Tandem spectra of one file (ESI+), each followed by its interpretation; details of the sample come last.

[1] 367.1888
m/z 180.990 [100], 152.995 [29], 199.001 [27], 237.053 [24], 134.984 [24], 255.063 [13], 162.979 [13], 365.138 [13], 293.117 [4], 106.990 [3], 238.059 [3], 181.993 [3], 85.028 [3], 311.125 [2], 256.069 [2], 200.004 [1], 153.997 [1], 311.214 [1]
Ion C16H32O7P+, likely [M+H]+ of C16H31O7P; structure open. RT 265 s.
Fragment ions: m/z 255.063 C8H16O7P+; m/z 237.053 C8H14O6P+; m/z 199.001 C4H8O7P+; m/z 180.990 C4H6O6P+; m/z 162.979 C4H4O5P+; m/z 152.995 C3H6O5P+; m/z 134.984 C3H4O4P+

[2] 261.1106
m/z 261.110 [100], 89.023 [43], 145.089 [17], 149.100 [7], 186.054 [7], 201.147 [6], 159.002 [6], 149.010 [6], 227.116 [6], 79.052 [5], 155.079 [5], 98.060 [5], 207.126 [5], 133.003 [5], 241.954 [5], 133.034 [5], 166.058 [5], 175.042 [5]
Tentative composition C13H18NaO4+. This scan alone may not settle the call. RT 245 s.

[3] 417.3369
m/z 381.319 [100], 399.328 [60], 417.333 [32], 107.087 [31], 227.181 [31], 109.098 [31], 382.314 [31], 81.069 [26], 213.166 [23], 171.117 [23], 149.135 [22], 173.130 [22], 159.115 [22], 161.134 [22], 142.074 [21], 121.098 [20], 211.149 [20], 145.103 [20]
Ion formula C27H45O3+; adduct and structure open. RT 240 s.

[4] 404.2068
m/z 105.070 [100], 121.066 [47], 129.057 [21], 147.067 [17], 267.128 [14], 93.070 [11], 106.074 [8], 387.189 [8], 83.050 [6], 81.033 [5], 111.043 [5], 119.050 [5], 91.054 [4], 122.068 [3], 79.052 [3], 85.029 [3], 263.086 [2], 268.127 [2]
Ion formula C22H30NO6+; adduct and structure open. This scan alone may not settle the call. RT 240 s.
Fragment ions: m/z 121.066 C8H9O+; m/z 119.050 C8H7O+; m/z 105.070 C8H9+; m/z 93.070 C7H9+; m/z 83.050 C5H7O+; m/z 81.033 C5H5O+

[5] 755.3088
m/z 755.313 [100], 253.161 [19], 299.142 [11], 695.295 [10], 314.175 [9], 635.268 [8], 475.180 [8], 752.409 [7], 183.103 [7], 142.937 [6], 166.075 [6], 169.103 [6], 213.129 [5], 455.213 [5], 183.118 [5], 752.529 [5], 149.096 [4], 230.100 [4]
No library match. Formula: undetermined. Small ions: 149.096 C10H13O+. RT 252 s.

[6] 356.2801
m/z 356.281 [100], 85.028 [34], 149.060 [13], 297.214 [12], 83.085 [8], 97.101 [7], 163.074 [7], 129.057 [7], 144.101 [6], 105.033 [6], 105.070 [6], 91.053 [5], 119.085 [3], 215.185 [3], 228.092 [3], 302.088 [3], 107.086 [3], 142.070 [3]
Ion C20H38NO4+, likely [M+H]+ of C20H37NO4; structure open. RT 249 s.
Fragment ions: m/z 356.281 precursor; m/z 149.060 C9H9O2+; m/z 144.101 C7H14NO2+; m/z 129.057 C9H7N+•; m/z 119.085 C9H11+; m/z 107.086 C8H11+; m/z 105.070 C8H9+; m/z 105.033 C7H5O+; m/z 97.101 C7H13+; m/z 85.028 C4H5O2+; m/z 83.085 C6H11+

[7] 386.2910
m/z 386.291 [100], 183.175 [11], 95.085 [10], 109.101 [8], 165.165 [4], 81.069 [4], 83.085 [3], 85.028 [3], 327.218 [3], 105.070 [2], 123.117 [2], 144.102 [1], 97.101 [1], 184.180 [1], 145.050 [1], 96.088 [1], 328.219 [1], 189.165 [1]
Ion C21H40NO5+, likely [M+H]+ of C21H39NO5; structure open. RT 238 s.
Fragment ions: m/z 386.291 precursor; m/z 327.218 C18H31O5+ (C3H9N lost); m/z 183.175 C12H23O+; m/z 145.050 C6H9O4+; m/z 144.102 C7H14NO2+; m/z 123.117 C9H15+; m/z 109.101 C8H13+; m/z 105.070 C8H9+; m/z 97.101 C7H13+; m/z 95.085 C7H11+; m/z 85.028 C4H5O2+; m/z 83.085 C6H11+; m/z 81.069 C6H9+

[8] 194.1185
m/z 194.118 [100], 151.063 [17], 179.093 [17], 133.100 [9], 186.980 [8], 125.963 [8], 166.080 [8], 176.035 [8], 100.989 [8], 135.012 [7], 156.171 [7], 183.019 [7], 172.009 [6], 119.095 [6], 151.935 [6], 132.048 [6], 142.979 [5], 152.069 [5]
Ion formula C11H16NO2+; adduct and structure open. This scan alone may not settle the call. RT 257 s.

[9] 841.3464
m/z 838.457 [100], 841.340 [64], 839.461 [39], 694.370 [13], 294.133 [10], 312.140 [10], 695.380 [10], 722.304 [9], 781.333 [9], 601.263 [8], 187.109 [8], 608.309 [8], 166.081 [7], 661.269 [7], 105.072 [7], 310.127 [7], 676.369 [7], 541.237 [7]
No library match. Formula: undetermined. RT 262 s.

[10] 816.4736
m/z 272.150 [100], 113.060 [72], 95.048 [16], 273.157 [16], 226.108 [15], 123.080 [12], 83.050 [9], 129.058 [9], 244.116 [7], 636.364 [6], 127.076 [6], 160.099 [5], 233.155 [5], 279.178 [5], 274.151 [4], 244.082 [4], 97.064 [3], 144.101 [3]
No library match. Formula: undetermined. Small ions: 127.076 C7H11O2+, 113.060 C6H9O2+, 83.050 C5H7O+. RT 263 s.

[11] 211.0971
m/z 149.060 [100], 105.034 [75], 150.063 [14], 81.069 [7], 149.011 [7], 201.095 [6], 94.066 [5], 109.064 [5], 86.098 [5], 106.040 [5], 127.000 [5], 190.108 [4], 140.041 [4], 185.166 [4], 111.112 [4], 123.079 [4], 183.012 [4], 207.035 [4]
[M+H]+ of C11H14O4, probably 2-(2-Hydroxyethoxy)ethyl benzoate, O=C(OCCOCCO)c1ccccc1. Class: Benzene and substituted derivatives. This scan alone may not settle the call. RT 259 s.
Candidates for C11H14O4 [M+H]+, with the chance of each: 2-(2-Hydroxyethoxy)ethyl benzoate, O=C(OCCOCCO)c1ccccc1 (77%); none of these (23%)
Fragment ions: m/z 149.060 C9H9O2+ (piece *CCOC(=O)c1ccccc1); m/z 105.034 C7H5O+ benzoyl; m/z 81.069 C6H9+

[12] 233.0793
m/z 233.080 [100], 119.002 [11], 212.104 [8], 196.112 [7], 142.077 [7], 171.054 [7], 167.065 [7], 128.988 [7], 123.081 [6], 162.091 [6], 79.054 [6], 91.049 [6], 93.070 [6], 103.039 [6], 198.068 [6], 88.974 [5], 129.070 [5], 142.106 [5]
Tentative composition C11H14NaO4+. This scan alone may not settle the call. RT 256 s.

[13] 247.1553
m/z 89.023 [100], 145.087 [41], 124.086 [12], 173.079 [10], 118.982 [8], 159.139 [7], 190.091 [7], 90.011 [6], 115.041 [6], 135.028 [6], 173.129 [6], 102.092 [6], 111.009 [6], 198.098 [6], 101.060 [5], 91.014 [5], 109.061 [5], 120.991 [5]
Ion C12H23O5+, likely [M+H]+ of C12H22O5; structure open. This scan alone may not settle the call. RT 246 s.
Candidates for C12H22O5 [M+H]+, with the chance of each: dibutyl (s)-malate, CCCCOC(=O)CC(O)C(=O)OCCCC (17%); butyl 2-(2-butoxy-2-oxoethoxy)acetate, CCCCOC(=O)COCC(=O)OCCCC (5%); none of these (78%)
Fragment ions: m/z 159.139 C9H19O2+ (C3H4O3 lost); m/z 145.087 C7H13O3+; m/z 135.028 C4H7O5+; m/z 101.060 C5H9O2+; m/z 89.023 C3H5O3+

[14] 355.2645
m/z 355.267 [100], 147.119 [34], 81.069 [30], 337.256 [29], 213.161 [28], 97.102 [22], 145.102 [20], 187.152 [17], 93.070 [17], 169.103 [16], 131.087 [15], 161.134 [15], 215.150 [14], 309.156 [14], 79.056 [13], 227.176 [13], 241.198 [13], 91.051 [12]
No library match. Formula: undetermined. Small ions: 145.102 C11H13+, 93.070 C7H9+. RT 240 s.

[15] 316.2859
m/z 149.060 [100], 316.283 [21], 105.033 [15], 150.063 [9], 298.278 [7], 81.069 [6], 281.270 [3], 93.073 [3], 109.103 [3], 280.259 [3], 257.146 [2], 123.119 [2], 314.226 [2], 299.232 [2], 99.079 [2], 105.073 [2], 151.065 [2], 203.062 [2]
Ion formula C18H38NO3+; adduct and structure open. This scan alone may not settle the call. RT 255 s.

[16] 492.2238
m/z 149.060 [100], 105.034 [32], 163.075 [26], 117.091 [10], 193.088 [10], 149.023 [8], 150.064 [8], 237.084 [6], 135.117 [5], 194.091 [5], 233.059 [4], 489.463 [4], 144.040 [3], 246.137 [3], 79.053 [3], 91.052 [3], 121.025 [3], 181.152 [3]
Tentative composition C25H34NO9+. Another ion of the same compound would help confirm this. RT 262 s.
Fragment ions: m/z 193.088 C14H11N+•; m/z 163.075 C10H11O2+; m/z 149.060 C9H9O2+; m/z 149.023 C8H5O3+; m/z 135.117 C10H15+; m/z 117.091 C6H13O2+; m/z 105.034 C7H5O+

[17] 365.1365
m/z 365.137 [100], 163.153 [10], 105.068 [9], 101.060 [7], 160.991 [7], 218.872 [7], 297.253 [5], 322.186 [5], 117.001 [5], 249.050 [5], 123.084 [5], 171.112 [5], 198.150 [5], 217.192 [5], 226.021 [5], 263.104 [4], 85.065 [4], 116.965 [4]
Tentative composition C20H22NaO5+. This scan alone may not settle the call. RT 250 s.

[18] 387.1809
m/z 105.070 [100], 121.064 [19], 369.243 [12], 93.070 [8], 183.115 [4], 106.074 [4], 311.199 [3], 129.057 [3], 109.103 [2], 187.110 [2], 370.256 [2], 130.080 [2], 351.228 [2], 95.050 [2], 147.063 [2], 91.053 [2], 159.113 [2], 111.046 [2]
Ion C22H27O6+, likely [M+H]+ of C22H26O6; structure open. This scan alone may not settle the call. RT 244 s.
Candidates for C22H26O6 [M+H]+, with the chance of each: Cc1ccc(C2OC3COC(c4ccc(C)cc4)OC3C(C(O)CO)O2)cc1 (28%); Cc1cccc(C2OC3COC(c4cccc(C)c4)OC3C(C(O)CO)O2)c1 (7%); Cc1ccc(C2OC3COC(c4ccccc4C)OC3C(C(O)CO)O2)cc1 (4%); Cc1ccccc1C1OC2COC(c3ccccc3C)OC2C(C(O)CO)O1 (3%); none of these (58%)
Fragment ions: m/z 121.064 C8H9O+; m/z 105.070 C8H9+; m/z 93.070 C7H9+

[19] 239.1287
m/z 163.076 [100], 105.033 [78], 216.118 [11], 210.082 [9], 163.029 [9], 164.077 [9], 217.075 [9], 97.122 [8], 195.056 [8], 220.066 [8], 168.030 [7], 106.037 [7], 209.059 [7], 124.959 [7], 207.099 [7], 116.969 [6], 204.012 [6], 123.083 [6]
Ion C13H19O4+, likely [M+H]+ of C13H18O4; structure open. Class: Benzene and substituted derivatives. RT 247 s.
Candidates for C13H18O4 [M+H]+, with the chance of each: 1-(2-hydroxypropoxy)propan-2-yl benzoate, CC(O)COCC(C)OC(=O)c1ccccc1 (14%); none of these (86%)
Fragment ions: m/z 163.076 C10H11O2+ (C3H8O2 lost); m/z 105.033 C7H5O+

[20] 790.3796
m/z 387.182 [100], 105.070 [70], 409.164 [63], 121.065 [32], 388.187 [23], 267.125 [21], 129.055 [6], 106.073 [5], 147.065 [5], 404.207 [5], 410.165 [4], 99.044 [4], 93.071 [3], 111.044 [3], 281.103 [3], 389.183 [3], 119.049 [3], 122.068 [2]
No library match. Formula: undetermined. Small ions: 147.065 C6H11O4+, 129.055 C6H9O3+, 121.065 C8H9O+, 105.070 C8H9+. RT 241 s.

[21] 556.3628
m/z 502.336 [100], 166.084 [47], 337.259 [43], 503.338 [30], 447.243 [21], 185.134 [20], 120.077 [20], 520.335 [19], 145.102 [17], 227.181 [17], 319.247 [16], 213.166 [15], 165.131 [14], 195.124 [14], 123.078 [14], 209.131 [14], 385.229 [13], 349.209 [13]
Tentative composition C33H50NO6+. RT 255 s.

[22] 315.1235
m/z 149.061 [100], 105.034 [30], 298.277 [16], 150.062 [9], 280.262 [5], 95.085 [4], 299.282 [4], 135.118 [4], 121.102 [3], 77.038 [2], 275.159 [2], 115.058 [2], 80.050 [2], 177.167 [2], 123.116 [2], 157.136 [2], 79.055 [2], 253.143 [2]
Ion formula C18H19O5+; adduct and structure open. This scan alone may not settle the call. RT 254 s.

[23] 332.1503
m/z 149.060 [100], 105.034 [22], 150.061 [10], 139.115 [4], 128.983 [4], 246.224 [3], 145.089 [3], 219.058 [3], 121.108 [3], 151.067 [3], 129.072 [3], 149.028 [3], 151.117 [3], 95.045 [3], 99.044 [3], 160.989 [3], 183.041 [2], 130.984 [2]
Ion formula C18H22NO5+; adduct and structure open. This scan alone may not settle the call. RT 250 s.
Fragment ions: m/z 149.060 C9H9O2+; m/z 105.034 C7H5O+

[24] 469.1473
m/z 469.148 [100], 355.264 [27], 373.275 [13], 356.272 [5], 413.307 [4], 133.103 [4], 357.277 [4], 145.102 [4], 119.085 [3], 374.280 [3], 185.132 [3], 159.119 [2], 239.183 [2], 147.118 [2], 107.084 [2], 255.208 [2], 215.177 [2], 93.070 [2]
Tentative composition C23H26NaO9+. Another ion of the same compound would help confirm this. RT 233 s.

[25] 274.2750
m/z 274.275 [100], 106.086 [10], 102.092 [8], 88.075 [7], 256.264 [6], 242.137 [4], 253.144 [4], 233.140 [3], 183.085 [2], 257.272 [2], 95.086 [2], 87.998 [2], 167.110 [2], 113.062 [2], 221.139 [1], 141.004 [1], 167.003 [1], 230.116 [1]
Ion formula C16H36NO2+; adduct and structure open. RT 232 s.

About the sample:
Sample origin: Homo sapiens
Mass spectrometer: maXis
Preparation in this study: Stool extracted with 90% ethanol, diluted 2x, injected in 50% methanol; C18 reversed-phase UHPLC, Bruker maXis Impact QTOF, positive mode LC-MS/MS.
Extract: 90% ethanol
Material: stool
Clinical group: rotavirus vaccine responder
Cesarean delivery: No
Treatment: antibiotic use: <1 week
Dataset: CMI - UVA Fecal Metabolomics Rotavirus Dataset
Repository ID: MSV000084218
